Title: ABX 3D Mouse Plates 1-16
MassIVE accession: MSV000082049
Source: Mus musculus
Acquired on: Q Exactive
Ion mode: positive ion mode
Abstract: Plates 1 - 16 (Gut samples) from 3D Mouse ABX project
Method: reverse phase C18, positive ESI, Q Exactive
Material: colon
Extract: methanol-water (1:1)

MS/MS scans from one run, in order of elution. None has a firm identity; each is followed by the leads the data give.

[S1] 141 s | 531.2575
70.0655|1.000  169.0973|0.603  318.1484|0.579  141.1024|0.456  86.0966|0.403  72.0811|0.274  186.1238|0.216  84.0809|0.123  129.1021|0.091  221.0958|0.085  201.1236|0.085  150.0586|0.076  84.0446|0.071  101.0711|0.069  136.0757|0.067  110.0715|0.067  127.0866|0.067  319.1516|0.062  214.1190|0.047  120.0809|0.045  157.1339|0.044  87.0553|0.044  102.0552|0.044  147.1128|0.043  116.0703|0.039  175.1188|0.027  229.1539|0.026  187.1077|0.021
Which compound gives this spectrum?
Best ion formula, uncertain: C22H39N6O7S+.
Annotated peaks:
  70.0655 = C4H8N+
  72.0811 = C4H10N+
  84.0446 = C4H6NO+
  84.0809 = C5H10N+
  86.0966 = C5H12N+
  87.0553 = C3H7N2O+
  101.0711 = C4H9N2O+
  102.0552 = C4H8NO2+
  110.0715 = C5H8N3+
  120.0809 = C8H10N+
  127.0866 = C6H11N2O+
  129.1021 = C6H13N2O+
  136.0757 = C8H10NO+
  141.1024 = C7H13N2O+
  147.1128 = C6H15N2O2+
  150.0586 = C5H12NO2S+
  157.1339 = C8H17N2O+
  169.0973 = C8H13N2O2+
  186.1238 = C8H16N3O2+
  201.1236 = C9H17N2O3+
  214.1190 = C9H16N3O3+
Structure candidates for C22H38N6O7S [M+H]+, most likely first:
  CSCCC(NC(=O)C(C)NC(=O)C1CCCN1C(=O)C(NC(=O)C(N)CC(N)=O)C(C)C)C(=O)O (in silico) 17%
  something else 83%

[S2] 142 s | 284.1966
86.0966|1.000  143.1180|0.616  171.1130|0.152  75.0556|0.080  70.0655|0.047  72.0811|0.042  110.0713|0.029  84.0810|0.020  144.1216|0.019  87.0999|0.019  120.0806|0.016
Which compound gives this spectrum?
Best ion formula, uncertain: C14H26N3O3+. Another ion of the same compound would help confirm this.
Annotated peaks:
  70.0655 = C4H8N+
  72.0811 = C4H10N+
  75.0556 = C2H7N2O+
  86.0966 = C5H12N+
  143.1180 = C7H15N2O+
  171.1130 = C8H15N2O2+

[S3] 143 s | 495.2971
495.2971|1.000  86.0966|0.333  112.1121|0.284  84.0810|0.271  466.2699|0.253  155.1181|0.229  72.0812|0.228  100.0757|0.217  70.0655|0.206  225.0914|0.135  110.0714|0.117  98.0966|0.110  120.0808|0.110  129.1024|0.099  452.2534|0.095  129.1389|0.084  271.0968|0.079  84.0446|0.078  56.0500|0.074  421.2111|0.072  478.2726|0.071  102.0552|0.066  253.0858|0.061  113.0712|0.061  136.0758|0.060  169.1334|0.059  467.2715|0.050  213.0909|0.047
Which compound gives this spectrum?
C28H39N4O4+; most likely C28H38N4O4 as [M+H]+. No structure assigned.
Annotated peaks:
  56.0500 = C3H6N+
  70.0655 = C4H8N+
  72.0812 = C4H10N+
  84.0446 = C4H6NO+
  84.0810 = C5H10N+
  86.0966 = C5H12N+
  98.0966 = C6H12N+
  100.0757 = C5H10NO+
  102.0552 = C4H8NO2+
  110.0714 = C5H8N3+
  112.1121 = C7H14N+
  113.0712 = C5H9N2O+
  120.0808 = C8H10N+
  129.1024 = C6H13N2O+
  129.1389 = C7H17N2+
  136.0758 = C8H10NO+
  155.1181 = C8H15N2O+
  169.1334 = C9H17N2O+
  213.0909 = C14H13O2+
  225.0914 = C15H13O2+
  253.0858 = C16H13O3+
  271.0968 = C16H15O4+
  421.2111 = C25H29N2O4+ (loss of C3H10N2)
  452.2534 = C26H34N3O4+ (loss of C2H5N)
  466.2699 = C27H36N3O4+ (loss of CH3N)
  478.2726 = C28H36N3O4+ (loss of NH3)
  495.2971 = C28H39N4O4+ precursor
Structure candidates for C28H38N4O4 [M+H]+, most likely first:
  O=C1CC2NCCCNCCCCN(CCCN1)C(=O)CCc1ccc(O)c(c1)Oc1ccc2cc1 (in silico) 17%
  something else 83%

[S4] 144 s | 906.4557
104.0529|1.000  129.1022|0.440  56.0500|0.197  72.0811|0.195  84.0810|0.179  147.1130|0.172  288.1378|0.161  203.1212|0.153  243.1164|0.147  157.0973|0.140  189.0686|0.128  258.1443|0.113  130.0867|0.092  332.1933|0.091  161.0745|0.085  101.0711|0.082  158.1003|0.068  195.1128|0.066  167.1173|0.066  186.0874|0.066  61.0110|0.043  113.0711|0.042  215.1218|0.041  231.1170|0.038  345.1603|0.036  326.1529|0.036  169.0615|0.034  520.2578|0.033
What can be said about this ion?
Small ions: 157.0973 C7H13N2O2+, 147.1130 C6H15N2O2+, 130.0867 C6H12NO2+, 101.0711 C4H9N2O+, 84.0810 C5H10N+, 72.0811 C4H10N+, 56.0500 C3H6N+. Often a marker: 84.0810 (lysine or pipecolate immonium); isomers are possible.

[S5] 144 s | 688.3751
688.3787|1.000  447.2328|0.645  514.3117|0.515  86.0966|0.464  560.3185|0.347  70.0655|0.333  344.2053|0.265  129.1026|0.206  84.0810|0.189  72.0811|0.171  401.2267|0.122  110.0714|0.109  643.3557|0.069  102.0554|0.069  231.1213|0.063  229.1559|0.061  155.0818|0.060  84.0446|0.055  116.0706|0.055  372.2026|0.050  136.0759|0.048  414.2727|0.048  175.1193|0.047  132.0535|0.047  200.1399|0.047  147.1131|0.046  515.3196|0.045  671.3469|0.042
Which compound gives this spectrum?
C30H51N9NaO8+; most likely C30H51N9O8 as [M+Na]+. No structure assigned.
Annotated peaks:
  70.0655 = C4H8N+
  72.0811 = C4H10N+
  84.0446 = C4H6NO+
  84.0810 = C5H10N+
  86.0966 = C5H12N+
  102.0554 = C4H8NO2+
  110.0714 = C5H8N3+
  116.0706 = C5H10NO2+
  129.1026 = C6H13N2O+
  132.0535 = C5H7N3Na+
  136.0759 = C8H10NO+
  147.1131 = C6H15N2O2+
  155.0818 = C7H11N2O2+
  175.1193 = C6H15N4O2+
  200.1399 = C9H18N3O2+
  643.3557 = C29H48N8NaO7+ (loss of CH3NO)
  671.3469 = C30H48N8NaO8+ (loss of NH3)
  688.3787 = C30H51N9NaO8+ precursor

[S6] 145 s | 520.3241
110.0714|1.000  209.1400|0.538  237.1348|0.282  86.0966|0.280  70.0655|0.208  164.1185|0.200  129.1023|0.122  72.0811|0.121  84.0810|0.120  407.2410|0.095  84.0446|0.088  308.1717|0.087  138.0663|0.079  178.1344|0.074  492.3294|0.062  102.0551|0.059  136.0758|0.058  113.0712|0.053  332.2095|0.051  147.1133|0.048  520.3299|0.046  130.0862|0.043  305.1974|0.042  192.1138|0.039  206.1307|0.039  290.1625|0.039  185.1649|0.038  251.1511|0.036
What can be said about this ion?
C25H42N7O5+; most likely C25H41N7O5 as [M+H]+. No structure assigned. Likely class: Carboxylic acids and derivatives.
Annotated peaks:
  70.0655 = C4H8N+
  72.0811 = C4H10N+
  84.0446 = C4H6NO+
  84.0810 = C5H10N+
  86.0966 = C5H12N+
  102.0551 = C4H8NO2+
  110.0714 = C5H8N3+
  113.0712 = C5H9N2O+
  129.1023 = C6H13N2O+
  130.0862 = C6H12NO2+
  136.0758 = C8H10NO+
  138.0663 = C6H8N3O+
  147.1133 = C6H15N2O2+
  164.1185 = C9H14N3+
  178.1344 = C10H16N3+
  209.1400 = C10H17N4O+
  237.1348 = C11H17N4O2+
  305.1974 = C16H25N4O2+
  308.1717 = C14H22N5O3+
  332.2095 = C17H26N5O2+
  407.2410 = C19H31N6O4+
  492.3294 = C24H42N7O4+ (loss of CO)
  520.3299 = C25H42N7O5+ precursor

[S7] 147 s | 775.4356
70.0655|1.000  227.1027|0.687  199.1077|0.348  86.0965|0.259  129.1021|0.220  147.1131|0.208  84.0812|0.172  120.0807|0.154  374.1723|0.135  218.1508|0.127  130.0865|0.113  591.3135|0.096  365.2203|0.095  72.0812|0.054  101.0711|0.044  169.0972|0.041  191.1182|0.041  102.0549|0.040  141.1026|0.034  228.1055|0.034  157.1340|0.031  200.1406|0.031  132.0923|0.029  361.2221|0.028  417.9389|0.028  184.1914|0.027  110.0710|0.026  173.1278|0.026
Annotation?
Best ion formula, uncertain: C37H59N8O10+.
Annotated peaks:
  70.0655 = C4H8N+
  72.0812 = C4H10N+
  84.0812 = C5H10N+
  86.0965 = C5H12N+
  101.0711 = C4H9N2O+
  120.0807 = C8H10N+
  129.1021 = C6H13N2O+
  130.0865 = C6H12NO2+
  147.1131 = C6H15N2O2+
  169.0972 = C8H13N2O2+
  191.1182 = C11H15N2O+
  199.1077 = C9H15N2O3+
  218.1508 = C9H20N3O3+
  227.1027 = C10H15N2O4+
  591.3135 = C28H43N6O8+

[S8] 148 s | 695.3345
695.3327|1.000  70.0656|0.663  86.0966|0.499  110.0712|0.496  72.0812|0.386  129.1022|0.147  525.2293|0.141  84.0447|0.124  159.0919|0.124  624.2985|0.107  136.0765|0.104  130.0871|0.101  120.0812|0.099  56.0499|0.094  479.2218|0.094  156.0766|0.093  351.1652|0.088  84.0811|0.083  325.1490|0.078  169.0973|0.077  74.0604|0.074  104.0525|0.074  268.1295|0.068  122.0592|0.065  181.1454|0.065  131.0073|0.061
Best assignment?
Best ion formula, uncertain: C28H48N8NaO11+. Another ion of the same compound would help confirm this.
Annotated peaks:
  56.0499 = C3H6N+
  70.0656 = C4H8N+
  72.0812 = C4H10N+
  74.0604 = C3H8NO+
  84.0447 = C4H6NO+
  84.0811 = C5H10N+
  86.0966 = C5H12N+
  110.0712 = C5H8N3+
  120.0812 = C8H10N+
  129.1022 = C6H13N2O+
  130.0871 = C6H12NO2+
  136.0765 = C8H10NO+
  156.0766 = C6H10N3O2+
  159.0919 = C10H11N2+
  169.0973 = C8H13N2O2+
  181.1454 = C9H17N4+
  695.3327 = C28H48N8NaO11+ precursor

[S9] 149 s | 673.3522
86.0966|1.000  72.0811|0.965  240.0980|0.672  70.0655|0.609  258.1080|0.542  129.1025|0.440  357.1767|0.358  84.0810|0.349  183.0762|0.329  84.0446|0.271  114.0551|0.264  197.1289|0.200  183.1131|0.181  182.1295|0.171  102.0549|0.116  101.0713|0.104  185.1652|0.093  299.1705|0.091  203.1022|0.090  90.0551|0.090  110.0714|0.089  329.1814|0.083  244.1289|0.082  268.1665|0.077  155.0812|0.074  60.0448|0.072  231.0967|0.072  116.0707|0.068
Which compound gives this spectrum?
Best ion formula, uncertain: C28H49N8O11+.
Annotated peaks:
  60.0448 = C2H6NO+
  70.0655 = C4H8N+
  72.0811 = C4H10N+
  84.0446 = C4H6NO+
  84.0810 = C5H10N+
  86.0966 = C5H12N+
  90.0551 = C3H8NO2+
  101.0713 = C4H9N2O+
  102.0549 = C4H8NO2+
  110.0714 = C5H8N3+
  114.0551 = C5H8NO2+
  116.0707 = C5H10NO2+
  129.1025 = C6H13N2O+
  155.0812 = C7H11N2O2+
  182.1295 = C9H16N3O+
  183.0762 = C8H11N2O3+
  183.1131 = C9H15N2O2+
  185.1652 = C10H21N2O+
  197.1289 = C10H17N2O2+
  203.1022 = C8H15N2O4+
  240.0980 = C10H14N3O4+
  244.1289 = C10H18N3O4+
  258.1080 = C10H16N3O5+
  268.1665 = C13H22N3O3+

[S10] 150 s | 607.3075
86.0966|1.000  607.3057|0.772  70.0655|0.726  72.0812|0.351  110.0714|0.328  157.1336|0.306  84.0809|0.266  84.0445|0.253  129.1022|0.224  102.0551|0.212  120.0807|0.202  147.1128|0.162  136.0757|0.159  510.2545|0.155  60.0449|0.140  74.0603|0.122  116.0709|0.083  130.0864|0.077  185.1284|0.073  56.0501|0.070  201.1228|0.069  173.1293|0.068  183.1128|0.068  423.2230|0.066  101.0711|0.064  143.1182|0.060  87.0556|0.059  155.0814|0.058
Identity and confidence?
Ranked ion formulas (unconfirmed): C27H47N2O13+ 0.31. Small ions: 157.1336 C8H17N2O+, 147.1128 C6H15N2O2+, 143.1182 C7H15N2O+, 130.0864 C6H12NO2+, 120.0807 C8H10N+, 116.0709 C5H10NO2+, 110.0714 C5H8N3+, 102.0551 C4H8NO2+, 101.0711 C4H9N2O+, 87.0556 C3H7N2O+, 86.0966 C5H12N+, 84.0809 C5H10N+, 84.0445 C4H6NO+, 74.0603 C3H8NO+, 72.0812 C4H10N+, 70.0655 C4H8N+, 60.0449 C2H6NO+, 56.0501 C3H6N+. Often a marker: 120.0807 (phenylalanine immonium), 110.0714 (histidine immonium), 86.0966 (leucine or isoleucine immonium); isomers are possible.

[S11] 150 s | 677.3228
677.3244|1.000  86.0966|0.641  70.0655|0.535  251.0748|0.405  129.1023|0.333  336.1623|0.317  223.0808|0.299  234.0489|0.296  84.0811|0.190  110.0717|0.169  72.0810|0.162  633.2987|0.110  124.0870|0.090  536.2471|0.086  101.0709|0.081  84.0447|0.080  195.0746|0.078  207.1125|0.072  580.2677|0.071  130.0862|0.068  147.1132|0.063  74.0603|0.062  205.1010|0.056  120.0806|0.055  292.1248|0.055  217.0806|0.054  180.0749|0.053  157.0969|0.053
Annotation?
Best ion formula, uncertain: C28H46N8NaO10+. Another ion of the same compound would help confirm this.
Annotated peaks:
  70.0655 = C4H8N+
  72.0810 = C4H10N+
  74.0603 = C3H8NO+
  84.0447 = C4H6NO+
  84.0811 = C5H10N+
  86.0966 = C5H12N+
  101.0709 = C4H9N2O+
  110.0717 = C5H8N3+
  120.0806 = C8H10N+
  124.0870 = C6H10N3+
  129.1023 = C6H13N2O+
  130.0862 = C6H12NO2+
  147.1132 = C6H15N2O2+
  157.0969 = C7H13N2O2+
  180.0749 = C6H11N3NaO2+
  205.1010 = C16H13+
  207.1125 = C11H15N2O2+
  234.0489 = C8H9N3NaO4+
  292.1248 = C9H18N5O6+
  677.3244 = C28H46N8NaO10+ precursor

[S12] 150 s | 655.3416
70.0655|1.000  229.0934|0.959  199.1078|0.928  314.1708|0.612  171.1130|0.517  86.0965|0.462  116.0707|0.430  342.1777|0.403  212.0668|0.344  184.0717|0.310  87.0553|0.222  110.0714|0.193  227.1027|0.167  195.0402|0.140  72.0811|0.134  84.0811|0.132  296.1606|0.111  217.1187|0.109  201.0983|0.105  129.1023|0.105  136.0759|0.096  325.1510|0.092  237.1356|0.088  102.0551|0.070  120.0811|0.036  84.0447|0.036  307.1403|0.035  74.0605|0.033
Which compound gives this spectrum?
Small ions: 171.1130 C8H15N2O2+, 136.0759 C8H10NO+, 129.1023 C6H13N2O+, 116.0707 C5H10NO2+, 110.0714 C5H8N3+, 102.0551 C4H8NO2+, 87.0553 C3H7N2O+, 86.0965 C5H12N+, 84.0811 C5H10N+, 72.0811 C4H10N+, 70.0655 C4H8N+. Often a marker: 110.0714 (histidine immonium), 70.0655 (proline immonium); isomers are possible.

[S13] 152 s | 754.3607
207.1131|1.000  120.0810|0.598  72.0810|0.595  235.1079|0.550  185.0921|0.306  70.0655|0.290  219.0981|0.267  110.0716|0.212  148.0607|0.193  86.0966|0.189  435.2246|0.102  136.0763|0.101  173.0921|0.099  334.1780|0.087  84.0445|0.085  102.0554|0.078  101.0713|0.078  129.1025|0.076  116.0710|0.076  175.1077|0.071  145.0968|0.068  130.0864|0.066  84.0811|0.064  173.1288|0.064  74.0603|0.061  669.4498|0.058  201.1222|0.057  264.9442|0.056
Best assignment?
C33H52N7O13+; most likely C33H51N7O13 as [M+H]+. No structure assigned. Likely class: Carboxylic acids and derivatives.
Annotated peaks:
  70.0655 = C4H8N+
  72.0810 = C4H10N+
  74.0603 = C3H8NO+
  84.0445 = C4H6NO+
  84.0811 = C5H10N+
  86.0966 = C5H12N+
  101.0713 = C4H9N2O+
  102.0554 = C4H8NO2+
  110.0716 = C5H8N3+
  116.0710 = C5H10NO2+
  120.0810 = C8H10N+
  129.1025 = C6H13N2O+
  130.0864 = C6H12NO2+
  136.0763 = C8H10NO+
  145.0968 = C6H13N2O2+
  148.0607 = C5H10NO4+
  173.0921 = C7H13N2O3+
  173.1288 = C8H17N2O2+
  175.1077 = C7H15N2O3+
  185.0921 = C8H13N2O3+
  207.1131 = C11H15N2O2+
  235.1079 = C12H15N2O3+

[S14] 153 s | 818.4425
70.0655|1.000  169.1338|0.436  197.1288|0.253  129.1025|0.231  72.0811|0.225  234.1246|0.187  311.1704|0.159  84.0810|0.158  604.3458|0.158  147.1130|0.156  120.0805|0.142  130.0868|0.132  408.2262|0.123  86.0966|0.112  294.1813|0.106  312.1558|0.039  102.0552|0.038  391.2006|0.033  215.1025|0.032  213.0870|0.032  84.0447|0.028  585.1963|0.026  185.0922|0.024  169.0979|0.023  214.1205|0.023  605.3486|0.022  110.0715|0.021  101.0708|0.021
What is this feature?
Tentatively CC(C)C(N)C(=O)NC(CC(=O)O)C(=O)N1CCCC1C(=O)NC(C(=O)NC(CC(N)=O)C(=O)NC(Cc1ccccc1)C(=O)NC(CCCCN)C(=O)O)C(C)C or a related isomer (C38H59N9O11, [M+H]+).
Annotated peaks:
  70.0655 = C4H8N+
  72.0811 = C4H10N+
  84.0810 = C5H10N+
  86.0966 = C5H12N+
  120.0805 = C8H10N+
  129.1025 = C6H13N2O+
  130.0868 = C6H12NO2+
  147.1130 = C6H15N2O2+
  169.1338 = C9H17N2O+
  197.1288 = C10H17N2O2+
  234.1246 = C12H16N3O2+
  294.1813 = C15H24N3O3+
Structure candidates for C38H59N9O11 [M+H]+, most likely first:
  CC(C)C(N)C(=O)NC(CC(=O)O)C(=O)N1CCCC1C(=O)NC(C(=O)NC(CC(N)=O)C(=O)NC(Cc1ccccc1)C(=O)NC(CCCCN)C(=O)O)C(C)C 62%
  something else 38%

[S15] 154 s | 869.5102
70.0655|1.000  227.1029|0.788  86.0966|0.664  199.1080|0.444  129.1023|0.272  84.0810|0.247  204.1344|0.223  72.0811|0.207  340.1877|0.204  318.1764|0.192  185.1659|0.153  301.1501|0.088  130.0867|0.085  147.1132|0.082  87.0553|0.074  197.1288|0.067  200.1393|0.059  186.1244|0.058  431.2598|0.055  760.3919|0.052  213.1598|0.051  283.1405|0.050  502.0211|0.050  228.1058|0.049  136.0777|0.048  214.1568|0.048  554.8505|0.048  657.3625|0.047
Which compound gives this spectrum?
C39H69N10O12+; most likely C39H68N10O12 as [M+H]+. No structure assigned.
Annotated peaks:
  70.0655 = C4H8N+
  72.0811 = C4H10N+
  84.0810 = C5H10N+
  86.0966 = C5H12N+
  87.0553 = C3H7N2O+
  129.1023 = C6H13N2O+
  130.0867 = C6H12NO2+
  147.1132 = C6H15N2O2+
  185.1659 = C10H21N2O+
  186.1244 = C8H16N3O2+
  197.1288 = C10H17N2O2+
  199.1080 = C9H15N2O3+
  200.1393 = C9H18N3O2+
  204.1344 = C8H18N3O3+
  213.1598 = C11H21N2O2+
  227.1029 = C10H15N2O4+

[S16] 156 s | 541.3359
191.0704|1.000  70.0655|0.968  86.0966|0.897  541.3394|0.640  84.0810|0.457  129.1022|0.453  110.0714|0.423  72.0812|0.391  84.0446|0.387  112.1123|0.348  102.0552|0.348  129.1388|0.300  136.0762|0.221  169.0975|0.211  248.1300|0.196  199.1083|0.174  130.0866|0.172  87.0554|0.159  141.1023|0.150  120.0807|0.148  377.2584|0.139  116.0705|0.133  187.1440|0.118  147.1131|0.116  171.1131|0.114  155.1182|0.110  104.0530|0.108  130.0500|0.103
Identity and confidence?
Best ion formula, uncertain: C30H45N4O5+.
Annotated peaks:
  70.0655 = C4H8N+
  72.0812 = C4H10N+
  84.0446 = C4H6NO+
  84.0810 = C5H10N+
  86.0966 = C5H12N+
  87.0554 = C3H7N2O+
  102.0552 = C4H8NO2+
  110.0714 = C5H8N3+
  112.1123 = C7H14N+
  116.0705 = C5H10NO2+
  120.0807 = C8H10N+
  129.1022 = C6H13N2O+
  129.1388 = C7H17N2+
  130.0500 = C5H8NO3+
  130.0866 = C6H12NO2+
  136.0762 = C8H10NO+
  141.1023 = C7H13N2O+
  147.1131 = C6H15N2O2+
  155.1182 = C8H15N2O+
  169.0975 = C8H13N2O2+
  171.1131 = C8H15N2O2+
  187.1440 = C9H19N2O2+
  191.0704 = C11H11O3+
  199.1083 = C9H15N2O3+
  248.1300 = C17H16N2+•
  377.2584 = C25H33N2O+
  541.3394 = C30H45N4O5+ precursor

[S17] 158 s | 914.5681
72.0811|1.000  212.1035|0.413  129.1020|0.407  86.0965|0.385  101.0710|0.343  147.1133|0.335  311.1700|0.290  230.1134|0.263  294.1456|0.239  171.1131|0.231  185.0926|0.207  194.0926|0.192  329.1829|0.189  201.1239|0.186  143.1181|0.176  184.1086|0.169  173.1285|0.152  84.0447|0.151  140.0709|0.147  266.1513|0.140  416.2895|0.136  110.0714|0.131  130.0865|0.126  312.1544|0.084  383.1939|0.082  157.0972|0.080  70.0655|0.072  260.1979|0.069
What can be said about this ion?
Best ion formula, uncertain: C41H76N11O12+.
Annotated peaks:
  70.0655 = C4H8N+
  72.0811 = C4H10N+
  84.0447 = C4H6NO+
  86.0965 = C5H12N+
  101.0710 = C4H9N2O+
  110.0714 = C5H8N3+
  129.1020 = C6H13N2O+
  130.0865 = C6H12NO2+
  140.0709 = C7H10NO2+
  143.1181 = C7H15N2O+
  147.1133 = C6H15N2O2+
  157.0972 = C7H13N2O2+
  171.1131 = C8H15N2O2+
  173.1285 = C8H17N2O2+
  184.1086 = C8H14N3O2+
  185.0926 = C8H13N2O3+
  194.0926 = C9H12N3O2+
  201.1239 = C9H17N2O3+
  212.1035 = C9H14N3O3+
  230.1134 = C9H16N3O4+
  260.1979 = C12H26N3O3+

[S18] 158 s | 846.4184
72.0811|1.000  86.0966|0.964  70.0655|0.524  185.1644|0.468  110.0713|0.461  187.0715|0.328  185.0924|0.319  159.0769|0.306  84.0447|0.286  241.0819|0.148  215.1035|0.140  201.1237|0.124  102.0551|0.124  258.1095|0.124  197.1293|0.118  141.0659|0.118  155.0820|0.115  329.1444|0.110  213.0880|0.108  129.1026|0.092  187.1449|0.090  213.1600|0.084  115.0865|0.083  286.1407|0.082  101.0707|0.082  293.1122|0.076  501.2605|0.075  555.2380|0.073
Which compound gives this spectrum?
C35H60N9O15+; most likely C35H59N9O15 as [M+H]+. No structure assigned. This scan alone may not settle the call.
Annotated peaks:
  70.0655 = C4H8N+
  72.0811 = C4H10N+
  84.0447 = C4H6NO+
  86.0966 = C5H12N+
  101.0707 = C4H9N2O+
  102.0551 = C4H8NO2+
  110.0713 = C5H8N3+
  115.0865 = C5H11N2O+
  129.1026 = C6H13N2O+
  141.0659 = C6H9N2O2+
  155.0820 = C7H11N2O2+
  159.0769 = C6H11N2O3+
  185.0924 = C8H13N2O3+
  185.1644 = C10H21N2O+
  187.0715 = C7H11N2O4+
  187.1449 = C9H19N2O2+
  197.1293 = C10H17N2O2+
  201.1237 = C9H17N2O3+
  213.1600 = C11H21N2O2+
  241.0819 = C10H13N2O5+
  329.1444 = C12H25O10+
  501.2605 = C27H37N2O7+

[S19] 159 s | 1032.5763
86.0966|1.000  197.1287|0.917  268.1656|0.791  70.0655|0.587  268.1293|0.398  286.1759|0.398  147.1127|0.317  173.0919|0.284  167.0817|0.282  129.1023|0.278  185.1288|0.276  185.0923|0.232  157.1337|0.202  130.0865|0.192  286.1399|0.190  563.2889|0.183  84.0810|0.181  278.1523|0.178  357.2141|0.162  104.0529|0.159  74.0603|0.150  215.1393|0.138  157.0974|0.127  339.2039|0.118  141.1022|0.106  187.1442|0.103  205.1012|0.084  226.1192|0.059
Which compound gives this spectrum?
Small ions: 173.0919 C7H13N2O3+, 167.0817 C8H11N2O2+, 157.1337 C8H17N2O+, 157.0974 C7H13N2O2+, 147.1127 C6H15N2O2+, 130.0865 C6H12NO2+, 129.1023 C6H13N2O+, 86.0966 C5H12N+, 84.0810 C5H10N+, 74.0603 C3H8NO+, 70.0655 C4H8N+. Often a marker: 86.0966 (leucine or isoleucine immonium), 84.0810 (lysine or pipecolate immonium), 70.0655 (proline immonium); isomers are possible.
